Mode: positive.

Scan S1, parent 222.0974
60.0448/10[C2H6NO+ (loss of C6H10O5)] 70.0654/10[C4H8N+ (loss of C4H8O6)] 74.0602/13[C3H8NO+ (loss of C5H8O5)] 84.0444/27[C4H6NO+ (loss of C4H10O5)] 86.0964/9[C5H12N+ (loss of C3H4O6)] 98.0600/12[C5H8NO+ (loss of C3H8O5)] 126.0551/66[C6H8NO2+ (loss of C2H8O4)] 138.0552/100[C7H8NO2+ (loss of CH8O4)] 144.0656/42[C6H10NO3+ (loss of C2H6O3)] 158.0811/12[C7H12NO3+ (loss of CH2O2 + H2O)]
168.0655/25[C8H10NO3+ (loss of 3 H2O)] 172.9523/16 176.0914/12[C7H14NO4+ (loss of CH2O2)] 186.0762/48[C8H12NO4+ (loss of 2 H2O)] 189.0357/17 199.0201/17 199.9901/15 204.0868/34[C8H14NO5+ (loss of H2O)]
Call: [M+H]+ of C8H15NO6; probably N-acetylglucosamine, CC(=O)NC1C(O)OC(CO)C(O)C1O or a near isomer. Likely class: Organooxygen compounds. Confidence 0.71. Retention 0.4 min.

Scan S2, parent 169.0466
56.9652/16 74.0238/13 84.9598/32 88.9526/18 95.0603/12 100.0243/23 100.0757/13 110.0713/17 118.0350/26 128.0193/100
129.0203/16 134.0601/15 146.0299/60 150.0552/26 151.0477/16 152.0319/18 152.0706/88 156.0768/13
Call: By mass alone: 95.0603 C5H7N2+. No formula scored well. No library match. Retention 0.4 min.

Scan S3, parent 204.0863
60.0448/24[C2H6NO+ (loss of C6H8O4)] 70.0654/11[C4H8N+ (loss of C4H6O5)] 72.0810/70[C4H10N+ (loss of C4H4O5)] 84.0444/35[C4H6NO+ (loss of C4H8O4)] 84.0808/18[C5H10N+ (loss of C3H4O5)] 96.0443/13[C5H6NO+ (loss of C3H8O4)] 98.0600/14[C5H8NO+ (loss of C3H6O4)] 116.0707/34[C5H10NO2+ (loss of C3H4O3)] 126.0551/59[C6H8NO2+ (loss of C2H6O3)] 129.1023/12
130.0500/14[C5H8NO3+ (loss of C3H6O2)] 138.0551/100[C7H8NO2+ (loss of CH6O3)] 144.0656/44[C6H10NO3+ (loss of C2H4O2)] 168.0655/13[C8H10NO3+ (loss of 2 H2O)] 181.9790/21 186.0761/14[C8H12NO4+ (loss of H2O)] 195.0364/11 199.9901/36
Call: [M+H-H2O]+ of C8H15NO6; probably N-acetylglucosamine, CC(=O)NC1C(O)OC(CO)C(O)C1O or a near isomer. Likely class: Organooxygen compounds. Confidence 0.73. Retention 0.4 min.
Chance of each structure for C8H15NO6 [M+H-H2O]+: N-acetylglucosamine, CC(=O)NC1C(O)OC(CO)C(O)C1O (0.42); N-Acetyl-D-Mannosamine, CC(=O)NC(C=O)C(O)C(O)C(O)CO (0.05); CC(=O)NC1C(O)C(O)OC(CO)C1O (0.04); something else (0.49)

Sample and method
Organism or sample type: Mus musculus
Instrument: Q Exactive
Genotype: Ldlr knockout
Method: RPLC positive mode Q Exactive
Treatment: intermittent hypoxia and hypercapnia
Material: feces
Medium: high-fat diet
Time: age 13.5 weeks
Health: obstructive sleep apnea model
Title: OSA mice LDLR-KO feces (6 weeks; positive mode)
